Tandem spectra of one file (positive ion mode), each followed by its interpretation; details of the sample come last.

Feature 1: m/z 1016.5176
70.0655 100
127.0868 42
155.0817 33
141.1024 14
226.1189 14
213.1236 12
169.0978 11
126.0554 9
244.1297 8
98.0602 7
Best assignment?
Small ions: 169.0978 C8H13N2O2+, 155.0817 C7H11N2O2+, 141.1024 C7H13N2O+, 127.0868 C6H11N2O+, 126.0554 C6H8NO2+, 98.0602 C5H8NO+, 70.0655 C4H8N+. Possible markers: 70.0655 (proline immonium). Formula: undetermined. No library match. Observed at 2.2 min.

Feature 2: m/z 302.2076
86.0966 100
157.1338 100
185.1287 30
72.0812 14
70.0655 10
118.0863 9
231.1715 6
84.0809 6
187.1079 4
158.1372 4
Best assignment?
[M+H]+ of C14H27N3O4; a weak lead is Ala-Ile-Val, CCC(C)C(NC(=O)C(C)N)C(=O)NC(C(=O)O)C(C)C or something close to it. Estimated probability 0.58. Observed at 2.2 min.
Structure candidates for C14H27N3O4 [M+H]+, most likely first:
  Ala-Ile-Val, CCC(C)C(NC(=O)C(C)N)C(=O)NC(C(=O)O)C(C)C (0.58)
  Ala-Leu-Val, CC(C)CC(NC(=O)C(C)N)C(=O)NC(C(=O)O)C(C)C (0.06)
  not listed (0.36)
Assigned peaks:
  70.0655 = C4H8N+
  72.0812 = C4H10N+
  84.0809 = C5H10N+
  86.0966 = C5H12N+
  118.0863 = C5H12NO2+
  157.1338 = C8H17N2O+
  185.1287 = C9H17N2O2+
  187.1079 = C8H15N2O3+
  231.1715 = C11H23N2O3+

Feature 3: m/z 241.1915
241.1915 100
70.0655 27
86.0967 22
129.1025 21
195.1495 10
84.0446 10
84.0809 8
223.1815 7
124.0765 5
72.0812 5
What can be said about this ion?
Best ion formula, uncertain: C13H25N2O2+. Estimated probability 0.87. Observed at 2.3 min.
Assigned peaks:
  70.0655 = C4H8N+
  72.0812 = C4H10N+
  84.0446 = C4H6NO+
  84.0809 = C5H10N+
  86.0967 = C5H12N+
  124.0765 = C7H10NO+
  129.1025 = C6H13N2O+
  195.1495 = C11H19N2O+
  223.1815 = C13H23N2O+
  241.1915 = C13H25N2O2+ precursor

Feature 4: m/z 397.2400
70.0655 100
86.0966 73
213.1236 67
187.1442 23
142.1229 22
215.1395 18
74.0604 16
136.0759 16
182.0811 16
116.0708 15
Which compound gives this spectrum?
Small ions: 142.1229 C8H16NO+, 136.0759 C8H10NO+, 116.0708 C5H10NO2+, 86.0966 C5H12N+, 74.0604 C3H8NO+, 70.0655 C4H8N+. Possible markers: 136.0759 (tyrosine immonium), 86.0966 (leucine or isoleucine immonium), 70.0655 (proline immonium). Formula: undetermined. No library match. Observed at 2.3 min.

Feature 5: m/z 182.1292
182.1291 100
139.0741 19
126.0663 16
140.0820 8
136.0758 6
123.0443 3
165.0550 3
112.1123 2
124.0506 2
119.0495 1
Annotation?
Ion C9H16N3O+, likely [M+H]+ of C9H15N3O; structure open. Estimated probability 0.87. Observed at 2.6 min.
Assigned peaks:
  112.1123 = C7H14N+
  124.0506 = C5H6N3O+
  126.0663 = C5H8N3O+
  136.0758 = C8H10NO+
  139.0741 = C6H9N3O+•
  140.0820 = C6H10N3O+
  182.1291 = C9H16N3O+ precursor

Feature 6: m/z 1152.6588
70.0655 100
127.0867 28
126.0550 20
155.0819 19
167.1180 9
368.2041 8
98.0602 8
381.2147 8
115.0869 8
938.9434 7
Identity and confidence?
Small ions: 167.1180 C9H15N2O+, 155.0819 C7H11N2O2+, 127.0867 C6H11N2O+, 126.0550 C6H8NO2+, 115.0869 C5H11N2O+, 98.0602 C5H8NO+, 70.0655 C4H8N+. Possible markers: 70.0655 (proline immonium). Formula: undetermined. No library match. Observed at 2.6 min.

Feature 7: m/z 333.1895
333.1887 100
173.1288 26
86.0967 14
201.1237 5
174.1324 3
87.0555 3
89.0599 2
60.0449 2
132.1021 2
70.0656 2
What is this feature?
Small ions: 173.1288 C8H17N2O2+, 132.1021 C6H14NO2+, 89.0599 C4H9O2+, 87.0555 C3H7N2O+, 86.0967 C5H12N+, 70.0656 C4H8N+, 60.0449 C2H6NO+. Possible markers: 86.0967 (leucine or isoleucine immonium). Formula: undetermined. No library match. Observed at 2.7 min.

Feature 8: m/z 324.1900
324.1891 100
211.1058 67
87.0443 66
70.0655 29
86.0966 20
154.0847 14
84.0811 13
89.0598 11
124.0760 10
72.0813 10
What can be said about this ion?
Ion C14H27N3NaO4+, likely [M+Na]+ of C14H27N3O4; structure open. Estimated probability 0.90. Observed at 2.7 min.
Assigned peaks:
  70.0655 = C4H8N+
  72.0813 = C4H10N+
  84.0811 = C5H10N+
  86.0966 = C5H12N+
  87.0443 = C4H7O2+
  124.0760 = C7H10NO+
  154.0847 = C6H13NNaO2+
  211.1058 = C8H16N2NaO3+
  324.1891 = C14H27N3NaO4+ precursor

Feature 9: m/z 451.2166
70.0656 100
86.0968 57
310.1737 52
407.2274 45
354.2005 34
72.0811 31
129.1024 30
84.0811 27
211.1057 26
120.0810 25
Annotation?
Precursor loses CO2 to 407.2274. Small ions: 129.1024 C6H13N2O+, 120.0810 C8H10N+, 86.0968 C5H12N+, 84.0811 C5H10N+, 72.0811 C4H10N+, 70.0656 C4H8N+. Possible markers: 120.0810 (phenylalanine immonium), 86.0968 (leucine or isoleucine immonium), 84.0811 (lysine or pipecolate immonium). Formula: undetermined. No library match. Observed at 2.7 min.

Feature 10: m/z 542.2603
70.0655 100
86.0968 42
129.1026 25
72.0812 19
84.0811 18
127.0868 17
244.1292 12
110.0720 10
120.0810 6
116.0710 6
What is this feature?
Ion C25H37N5NaO7+, likely [M+Na]+ of C25H37N5O7; structure open. Class: Polypeptides. Another ion of the same compound would help confirm this. Estimated probability 0.82. Observed at 2.7 min.
Assigned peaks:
  70.0655 = C4H8N+
  72.0812 = C4H10N+
  84.0811 = C5H10N+
  86.0968 = C5H12N+
  110.0720 = C5H8N3+
  116.0710 = C5H10NO2+
  120.0810 = C8H10N+
  127.0868 = C6H11N2O+
  129.1026 = C6H13N2O+
  244.1292 = C10H18N3O4+

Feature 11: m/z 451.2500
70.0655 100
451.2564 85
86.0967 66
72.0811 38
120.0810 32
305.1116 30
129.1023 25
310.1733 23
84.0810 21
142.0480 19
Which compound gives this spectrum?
Small ions: 129.1023 C6H13N2O+, 120.0810 C8H10N+, 86.0967 C5H12N+, 84.0810 C5H10N+, 72.0811 C4H10N+, 70.0655 C4H8N+. Possible markers: 120.0810 (phenylalanine immonium), 86.0967 (leucine or isoleucine immonium), 84.0810 (lysine or pipecolate immonium). Formula: undetermined. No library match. Observed at 2.7 min.

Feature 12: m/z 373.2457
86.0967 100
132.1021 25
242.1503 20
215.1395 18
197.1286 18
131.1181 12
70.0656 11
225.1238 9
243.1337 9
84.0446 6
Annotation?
[M+H]+ of C17H32N4O5; a weak lead is Gln-Leu-Ile, CCC(C)C(NC(=O)C(CC(C)C)NC(=O)C(N)CCC(N)=O)C(=O)O or something close to it. Class: Carboxylic acids and derivatives. Estimated probability 0.51. Observed at 2.7 min.
Assigned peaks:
  70.0656 = C4H8N+
  84.0446 = C4H6NO+
  86.0967 = C5H12N+
  131.1181 = C6H15N2O+
  132.1021 = C6H14NO2+
  197.1286 = C10H17N2O2+
  215.1395 = C10H19N2O3+
  225.1238 = C11H17N2O3+
  242.1503 = C11H20N3O3+
  243.1337 = C11H19N2O4+

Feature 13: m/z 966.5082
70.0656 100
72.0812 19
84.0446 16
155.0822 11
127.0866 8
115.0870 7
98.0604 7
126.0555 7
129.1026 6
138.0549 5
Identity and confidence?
Small ions: 155.0822 C7H11N2O2+, 129.1026 C6H13N2O+, 127.0866 C6H11N2O+, 126.0555 C6H8NO2+, 115.0870 C5H11N2O+, 98.0604 C5H8NO+, 84.0446 C4H6NO+, 72.0812 C4H10N+, 70.0656 C4H8N+. Possible markers: 84.0446 (glutamate or glutamine fragment), 70.0656 (proline immonium). Formula: undetermined. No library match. Observed at 2.9 min.

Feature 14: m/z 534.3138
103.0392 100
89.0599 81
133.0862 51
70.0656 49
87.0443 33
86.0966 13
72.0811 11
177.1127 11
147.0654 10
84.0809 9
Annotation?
Best ion formula, uncertain: C22H48NO13+. Estimated probability 0.54. Observed at 2.9 min.
Assigned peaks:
  87.0443 = C4H7O2+
  89.0599 = C4H9O2+
  103.0392 = C4H7O3+
  133.0862 = C6H13O3+
  147.0654 = C6H11O4+
  177.1127 = C8H17O4+

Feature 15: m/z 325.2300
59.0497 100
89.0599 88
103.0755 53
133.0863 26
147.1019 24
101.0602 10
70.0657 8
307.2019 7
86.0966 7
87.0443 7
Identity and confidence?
Small ions: 103.0755 C5H11O2+, 101.0602 C5H9O2+, 89.0599 C4H9O2+, 87.0443 C4H7O2+, 86.0966 C5H12N+, 70.0657 C4H8N+, 59.0497 C3H7O+. Possible markers: 89.0599 (polyethylene glycol unit). Formula: undetermined. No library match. Observed at 2.9 min.

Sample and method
Sample origin: Homo sapiens
Acquired on: Q Exactive
Preparation in this study: Saliva dried, resuspended in 80% methanol-20% water, diluted 5x, injected in 50% MeOH; C18 reverse-phase UHPLC, Thermo Q Exactive, positive ESI, data-dependent MS/MS.
Time: waking
Extract: 80% methanol
Material: saliva
Study: SEED - Saliva Dataset
MassIVE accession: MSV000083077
